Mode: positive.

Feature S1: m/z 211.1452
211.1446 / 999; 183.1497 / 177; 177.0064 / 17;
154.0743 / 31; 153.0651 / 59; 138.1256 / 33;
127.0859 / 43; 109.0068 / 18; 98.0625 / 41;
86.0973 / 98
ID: C11H19N2O2+; most likely C11H18N2O2 as [M+H]+. No structure assigned. Likely class: Carboxylic acids and derivatives. Retention 3.7 min.
Ranked candidates for C11H18N2O2 [M+H]+: Cyclo(proline-leucine), CC(C)CC1NC(=O)C2CCCN2C1=O, p=0.34; none of these, p=0.66

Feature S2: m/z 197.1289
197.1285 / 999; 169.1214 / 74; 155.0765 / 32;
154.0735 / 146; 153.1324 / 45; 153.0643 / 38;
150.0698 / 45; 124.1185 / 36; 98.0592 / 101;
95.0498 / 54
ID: Best ion formula, uncertain: C10H17N2O2+. Retention 3.7 min.
Ranked candidates for C10H16N2O2 [M+H]+: 4,6-dimethoxy-2-(2-methylpropyl)pyrimidine, COc1cc(OC)nc(CC(C)C)n1, p=0.14; none of these, p=0.86

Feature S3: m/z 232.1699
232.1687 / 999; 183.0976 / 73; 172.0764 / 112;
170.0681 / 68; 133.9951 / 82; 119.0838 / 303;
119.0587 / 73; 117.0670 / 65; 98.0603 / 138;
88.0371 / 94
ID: Best ion formula, uncertain: C15H22NO+. Retention 3.7 min.

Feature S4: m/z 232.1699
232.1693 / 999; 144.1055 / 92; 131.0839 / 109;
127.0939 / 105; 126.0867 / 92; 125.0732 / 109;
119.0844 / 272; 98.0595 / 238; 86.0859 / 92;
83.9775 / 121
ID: Best ion formula, uncertain: C15H22NO+. Retention 3.8 min.

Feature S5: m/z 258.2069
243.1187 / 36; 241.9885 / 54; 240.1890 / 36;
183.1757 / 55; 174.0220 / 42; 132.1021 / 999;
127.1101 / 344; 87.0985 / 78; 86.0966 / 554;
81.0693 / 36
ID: C14H28NO3+; most likely C14H27NO3 as [M+H]+. No structure assigned. Likely class: Carboxylic acids and derivatives. This scan alone may not settle the call. Retention 3.8 min.
Ranked candidates for C14H27NO3 [M+H]+: Leu-C8:0, CCCCCCCC(=O)NC(CC(C)C)C(=O)O, p=0.31; 2-(octanoylamino)hexanoic acid, CCCCCCCC(=O)NC(CCCC)C(=O)O, p=0.10; 2-(5,5-dimethylhexanoylamino)-4-methylpentanoic acid, CC(C)CC(NC(=O)CCCC(C)(C)C)C(=O)O, p=0.03; none of these, p=0.56

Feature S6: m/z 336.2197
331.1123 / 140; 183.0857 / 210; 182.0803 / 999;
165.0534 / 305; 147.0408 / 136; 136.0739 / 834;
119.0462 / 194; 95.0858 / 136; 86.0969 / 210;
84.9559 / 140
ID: Likely C10:0 N-Acyl Tyrosine, CCCCCCCCCC(=O)NC(Cc1ccc(O)cc1)C(=O)O or a close isomer (C19H29NO4, [M+H]+). Likely class: Carboxylic acids and derivatives. Retention 3.8 min.
Ranked candidates for C19H29NO4 [M+H]+: C10:0 N-Acyl Tyrosine, CCCCCCCCCC(=O)NC(Cc1ccc(O)cc1)C(=O)O, p=0.43; none of these, p=0.57

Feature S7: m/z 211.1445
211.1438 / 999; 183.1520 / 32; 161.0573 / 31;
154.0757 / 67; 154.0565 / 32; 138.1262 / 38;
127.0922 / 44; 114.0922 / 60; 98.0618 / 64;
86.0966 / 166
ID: Tentatively Cyclo(proline-leucine), CC(C)CC1NC(=O)C2CCCN2C1=O or a related isomer (C11H18N2O2, [M+H]+). Retention 3.9 min.

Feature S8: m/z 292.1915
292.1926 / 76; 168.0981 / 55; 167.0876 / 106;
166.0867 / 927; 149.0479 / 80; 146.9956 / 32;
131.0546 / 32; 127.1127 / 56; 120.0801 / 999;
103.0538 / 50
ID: Tentatively Phe-C8:0, CCCCCCCC(=O)NC(Cc1ccccc1)C(=O)O (C17H25NO3, [M+H]+). Likely class: Carboxylic acids and derivatives. Retention 3.9 min.
Ranked candidates for C17H25NO3 [M+H]+: Phe-C8:0, CCCCCCCC(=O)NC(Cc1ccccc1)C(=O)O, p=0.52; none of these, p=0.48

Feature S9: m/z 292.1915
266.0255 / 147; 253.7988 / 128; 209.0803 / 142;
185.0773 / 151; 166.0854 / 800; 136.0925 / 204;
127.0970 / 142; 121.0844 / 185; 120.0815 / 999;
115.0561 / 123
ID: Tentatively Phe-C8:0, CCCCCCCC(=O)NC(Cc1ccccc1)C(=O)O or a related isomer (C17H25NO3, [M+H]+). Retention 3.9 min.

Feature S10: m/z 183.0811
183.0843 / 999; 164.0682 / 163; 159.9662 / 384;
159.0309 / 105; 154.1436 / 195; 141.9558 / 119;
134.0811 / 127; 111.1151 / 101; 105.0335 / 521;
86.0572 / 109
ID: Neutral losses: C6H6 to 105.0335. Small ions: 111.1151 C8H15+. Retention 3.9 min.

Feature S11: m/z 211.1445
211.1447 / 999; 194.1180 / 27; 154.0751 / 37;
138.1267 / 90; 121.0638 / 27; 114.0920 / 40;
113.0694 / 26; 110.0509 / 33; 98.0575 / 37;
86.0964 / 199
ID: Tentatively Cyclo(proline-leucine), CC(C)CC1NC(=O)C2CCCN2C1=O or a related isomer (C11H18N2O2, [M+H]+). Likely class: Carboxylic acids and derivatives. Retention 3.9 min.
Ranked candidates for C11H18N2O2 [M+H]+: Cyclo(proline-leucine), CC(C)CC1NC(=O)C2CCCN2C1=O, p=0.43; CCCCC1NC(=O)C2CCCN2C1=O, p=0.09; none of these, p=0.48

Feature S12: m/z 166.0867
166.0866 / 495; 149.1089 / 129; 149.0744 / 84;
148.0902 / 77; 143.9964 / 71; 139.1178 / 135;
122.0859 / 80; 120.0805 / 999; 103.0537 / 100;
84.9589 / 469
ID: C9H12NO2+; most likely C9H11NO2 as [M+H]+. No structure assigned. Retention 4.0 min.
Ranked candidates for C9H11NO2 [M+H]+: 2,3,5,6-tetrahydro-1H-indole-2-carboxylic acid, O=C(O)C1CC2=CCCC=C2N1, p=0.08; Phenylalanine, NC(Cc1ccccc1)C(=O)O, p=0.06; Atrolactamide, CC(O)(C(N)=O)c1ccccc1, p=0.06; none of these, p=0.80

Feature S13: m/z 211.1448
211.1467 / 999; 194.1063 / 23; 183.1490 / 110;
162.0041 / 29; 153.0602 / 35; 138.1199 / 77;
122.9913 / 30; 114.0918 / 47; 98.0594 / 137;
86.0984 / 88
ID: Neutral losses: CO to 183.1490. Retention 4.1 min.

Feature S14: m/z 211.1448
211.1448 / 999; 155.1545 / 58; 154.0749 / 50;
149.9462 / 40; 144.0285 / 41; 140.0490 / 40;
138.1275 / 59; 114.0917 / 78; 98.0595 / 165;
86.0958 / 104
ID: Tentatively Cyclo(proline-leucine), CC(C)CC1NC(=O)C2CCCN2C1=O or a related isomer (C11H18N2O2, [M+H]+). Retention 4.1 min.
Ranked candidates for C11H18N2O2 [M+H]+: Cyclo(proline-leucine), CC(C)CC1NC(=O)C2CCCN2C1=O, p=0.43; CCCCC1NC(=O)C2CCCN2C1=O, p=0.08; none of these, p=0.49

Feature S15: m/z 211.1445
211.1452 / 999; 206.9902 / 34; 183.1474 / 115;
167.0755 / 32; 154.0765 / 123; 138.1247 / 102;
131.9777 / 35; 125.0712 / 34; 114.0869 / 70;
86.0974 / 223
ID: Tentatively Cyclo(proline-leucine), CC(C)CC1NC(=O)C2CCCN2C1=O or a related isomer (C11H18N2O2, [M+H]+). Retention 4.1 min.

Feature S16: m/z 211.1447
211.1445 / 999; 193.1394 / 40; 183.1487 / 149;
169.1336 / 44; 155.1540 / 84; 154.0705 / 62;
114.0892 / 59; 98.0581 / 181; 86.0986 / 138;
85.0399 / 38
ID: Tentatively Cyclo(proline-leucine), CC(C)CC1NC(=O)C2CCCN2C1=O or a related isomer (C11H18N2O2, [M+H]+). Retention 4.1 min.

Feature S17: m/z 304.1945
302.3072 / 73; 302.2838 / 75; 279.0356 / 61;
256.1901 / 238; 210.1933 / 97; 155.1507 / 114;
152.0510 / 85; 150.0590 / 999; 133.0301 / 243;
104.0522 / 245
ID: Likely 2-(decanoylamino)-4-methylsulfanylbutanoic acid, CCCCCCCCCC(=O)NC(CCSC)C(=O)O (C15H29NO3S, [M+H]+). Likely class: Carboxylic acids and derivatives. Retention 4.2 min.
Ranked candidates for C15H29NO3S [M+H]+: 2-(decanoylamino)-4-methylsulfanylbutanoic acid, CCCCCCCCCC(=O)NC(CCSC)C(=O)O, p=0.83; none of these, p=0.17

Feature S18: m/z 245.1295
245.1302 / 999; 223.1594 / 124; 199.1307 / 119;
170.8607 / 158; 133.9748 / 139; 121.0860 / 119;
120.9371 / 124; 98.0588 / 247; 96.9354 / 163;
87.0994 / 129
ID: Composition C14H17N2O2+; not identified further. This scan alone may not settle the call. Much of the strong signal is not assigned to this ion. Retention 4.2 min.

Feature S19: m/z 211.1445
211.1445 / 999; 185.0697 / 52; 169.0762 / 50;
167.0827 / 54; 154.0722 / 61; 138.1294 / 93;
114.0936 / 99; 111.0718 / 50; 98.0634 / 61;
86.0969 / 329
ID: Tentatively Cyclo(proline-leucine), CC(C)CC1NC(=O)C2CCCN2C1=O or a related isomer (C11H18N2O2, [M+H]+). Retention 4.2 min.

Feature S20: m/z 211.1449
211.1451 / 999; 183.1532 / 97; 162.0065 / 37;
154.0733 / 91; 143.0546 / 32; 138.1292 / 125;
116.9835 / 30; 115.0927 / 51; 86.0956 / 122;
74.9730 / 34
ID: Best ion formula, uncertain: C11H19N2O2+. Retention 4.2 min.

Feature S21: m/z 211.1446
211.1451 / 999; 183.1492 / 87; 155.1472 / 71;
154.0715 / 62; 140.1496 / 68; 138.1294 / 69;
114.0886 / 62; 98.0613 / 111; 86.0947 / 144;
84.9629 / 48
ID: Tentatively Cyclo(proline-leucine), CC(C)CC1NC(=O)C2CCCN2C1=O or a related isomer (C11H18N2O2, [M+H]+). Retention 4.2 min.

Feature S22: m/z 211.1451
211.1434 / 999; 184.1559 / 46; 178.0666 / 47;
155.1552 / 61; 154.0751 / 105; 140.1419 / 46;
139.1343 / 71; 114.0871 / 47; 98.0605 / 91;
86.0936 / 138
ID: Composition C11H19N2O2+; not identified further. This scan alone may not settle the call. Retention 4.3 min.

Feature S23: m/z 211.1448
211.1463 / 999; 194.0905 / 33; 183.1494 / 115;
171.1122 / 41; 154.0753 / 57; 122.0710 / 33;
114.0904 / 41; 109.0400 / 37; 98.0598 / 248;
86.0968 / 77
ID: Ranked ion formulas (unconfirmed): C11H19N2O2+ (57% of fragment height). Neutral losses: CO to 183.1494. Small ions: 86.0968 C5H12N+. Often a marker: 86.0968 (leucine or isoleucine immonium); isomers are possible. Retention 4.3 min.

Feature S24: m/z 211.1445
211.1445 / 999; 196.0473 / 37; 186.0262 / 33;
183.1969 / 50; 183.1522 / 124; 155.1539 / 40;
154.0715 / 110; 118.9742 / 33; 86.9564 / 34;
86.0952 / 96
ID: C11H19N2O2+; most likely C11H18N2O2 as [M+H]+. No structure assigned. Retention 4.3 min.

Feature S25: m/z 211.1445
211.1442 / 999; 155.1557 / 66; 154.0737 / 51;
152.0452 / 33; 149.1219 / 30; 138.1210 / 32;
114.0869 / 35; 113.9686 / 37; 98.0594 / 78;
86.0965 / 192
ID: C11H19N2O2+; most likely C11H18N2O2 as [M+H]+. No structure assigned. Retention 4.3 min.

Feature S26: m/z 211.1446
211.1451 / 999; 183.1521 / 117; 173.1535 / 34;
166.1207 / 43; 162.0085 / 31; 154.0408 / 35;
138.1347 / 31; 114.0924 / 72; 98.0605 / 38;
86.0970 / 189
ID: Tentatively Cyclo(proline-leucine), CC(C)CC1NC(=O)C2CCCN2C1=O or a related isomer (C11H18N2O2, [M+H]+). Retention 4.3 min.

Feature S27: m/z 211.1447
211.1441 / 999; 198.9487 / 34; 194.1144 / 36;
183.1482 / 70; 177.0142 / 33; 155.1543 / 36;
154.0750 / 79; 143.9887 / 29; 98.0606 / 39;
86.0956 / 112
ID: Tentatively Cyclo(proline-leucine), CC(C)CC1NC(=O)C2CCCN2C1=O or a related isomer (C11H18N2O2, [M+H]+). Retention 4.4 min.

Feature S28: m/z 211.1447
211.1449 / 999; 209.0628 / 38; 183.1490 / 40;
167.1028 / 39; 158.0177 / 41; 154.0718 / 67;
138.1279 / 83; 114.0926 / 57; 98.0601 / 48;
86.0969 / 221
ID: Tentatively Cyclo(proline-leucine), CC(C)CC1NC(=O)C2CCCN2C1=O or a related isomer (C11H18N2O2, [M+H]+). Likely class: Carboxylic acids and derivatives. Retention 4.4 min.
Ranked candidates for C11H18N2O2 [M+H]+: Cyclo(proline-leucine), CC(C)CC1NC(=O)C2CCCN2C1=O, p=0.57; CCCCC1NC(=O)C2CCCN2C1=O, p=0.04; none of these, p=0.39

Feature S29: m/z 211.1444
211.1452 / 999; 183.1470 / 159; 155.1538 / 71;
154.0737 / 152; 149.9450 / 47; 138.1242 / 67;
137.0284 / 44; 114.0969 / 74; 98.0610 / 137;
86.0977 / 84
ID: Tentatively Cyclo(proline-leucine), CC(C)CC1NC(=O)C2CCCN2C1=O or a related isomer (C11H18N2O2, [M+H]+). Retention 4.5 min.

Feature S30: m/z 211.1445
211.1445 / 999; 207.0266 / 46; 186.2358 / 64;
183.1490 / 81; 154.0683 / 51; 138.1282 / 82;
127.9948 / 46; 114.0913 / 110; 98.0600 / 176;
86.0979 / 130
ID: Tentatively Cyclo(proline-leucine), CC(C)CC1NC(=O)C2CCCN2C1=O or a related isomer (C11H18N2O2, [M+H]+). Retention 4.5 min.

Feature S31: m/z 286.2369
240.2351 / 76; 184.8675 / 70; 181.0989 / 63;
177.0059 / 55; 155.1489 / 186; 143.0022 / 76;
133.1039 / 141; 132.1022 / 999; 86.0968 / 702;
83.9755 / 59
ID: Likely Leu-C10:0, CCCCCCCCCC(=O)NC(CC(C)C)C(=O)O or a close isomer (C16H31NO3, [M+H]+). Likely class: Carboxylic acids and derivatives. This scan alone may not settle the call. Retention 4.5 min.
Ranked candidates for C16H31NO3 [M+H]+: Leu-C10:0, CCCCCCCCCC(=O)NC(CC(C)C)C(=O)O, p=0.38; 2-(decanoylamino)hexanoic acid, CCCCCCCCCC(=O)NC(CCCC)C(=O)O, p=0.09; none of these, p=0.53

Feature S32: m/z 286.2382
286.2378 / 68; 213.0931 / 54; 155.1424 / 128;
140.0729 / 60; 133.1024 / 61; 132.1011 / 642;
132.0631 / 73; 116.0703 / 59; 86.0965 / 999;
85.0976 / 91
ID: C16H32NO3+; most likely C16H31NO3 as [M+H]+. No structure assigned. This scan alone may not settle the call. Retention 4.6 min.
Ranked candidates for C16H31NO3 [M+H]+: Leu-C10:0, CCCCCCCCCC(=O)NC(CC(C)C)C(=O)O, p=0.28; 2-(decanoylamino)hexanoic acid, CCCCCCCCCC(=O)NC(CCCC)C(=O)O, p=0.10; 2-(decanoylamino)-3-methylpentanoic acid, CCCCCCCCCC(=O)NC(C(=O)O)C(C)CC (in silico), p=0.05; none of these, p=0.57

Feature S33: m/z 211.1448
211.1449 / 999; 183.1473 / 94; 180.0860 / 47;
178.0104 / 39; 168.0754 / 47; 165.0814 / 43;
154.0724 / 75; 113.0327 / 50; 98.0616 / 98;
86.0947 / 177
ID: C11H19N2O2+; most likely C11H18N2O2 as [M+H]+. No structure assigned. Likely class: Carboxylic acids and derivatives. Retention 4.6 min.
Ranked candidates for C11H18N2O2 [M+H]+: Cyclo(proline-leucine), CC(C)CC1NC(=O)C2CCCN2C1=O, p=0.24; CCCCC1NC(=O)C2CCCN2C1=O, p=0.04; none of these, p=0.72

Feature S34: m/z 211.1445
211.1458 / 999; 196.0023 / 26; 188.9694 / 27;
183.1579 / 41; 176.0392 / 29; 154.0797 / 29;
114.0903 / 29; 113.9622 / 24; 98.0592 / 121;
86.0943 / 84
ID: C11H19N2O2+; most likely C11H18N2O2 as [M+H]+. No structure assigned. Retention 4.6 min.

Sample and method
Species named by the depositors: Escherichia coli
Acquired on: maXis 4G
This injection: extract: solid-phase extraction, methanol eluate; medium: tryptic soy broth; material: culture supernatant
Study: AMG Bloom Attack
Keywords: bacteria, cultures, bloom
